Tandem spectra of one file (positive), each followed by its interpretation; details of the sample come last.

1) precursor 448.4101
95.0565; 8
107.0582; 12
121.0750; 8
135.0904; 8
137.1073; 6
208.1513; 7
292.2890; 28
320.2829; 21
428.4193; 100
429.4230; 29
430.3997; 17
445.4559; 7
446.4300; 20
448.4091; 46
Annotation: Losses from the precursor: H2O to 430.3997. By mass alone: 137.1073 C8H13N2+. tR 8.0 min.

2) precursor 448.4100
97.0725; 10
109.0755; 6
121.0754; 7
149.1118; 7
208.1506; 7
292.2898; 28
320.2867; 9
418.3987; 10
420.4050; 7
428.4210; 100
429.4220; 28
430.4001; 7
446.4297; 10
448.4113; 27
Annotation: Losses from the precursor: CH2O to 418.3987. By mass alone: 109.0755 C6H9N2+. tR 8.0 min.

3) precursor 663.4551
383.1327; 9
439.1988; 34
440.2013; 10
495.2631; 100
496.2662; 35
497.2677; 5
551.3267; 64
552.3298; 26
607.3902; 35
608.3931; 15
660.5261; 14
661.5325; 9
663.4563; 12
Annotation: The ion is C42H64O4P+. A better scan would help confirm this. tR 8.3 min.

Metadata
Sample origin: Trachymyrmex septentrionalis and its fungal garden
MS platform: impact HD
Sample metadata: latitude and longitude as deposited: 39.71 N, 74.66 W; extract: dichloromethane:methanol 2:1; material: fungus garden; chamber: bottom
Title: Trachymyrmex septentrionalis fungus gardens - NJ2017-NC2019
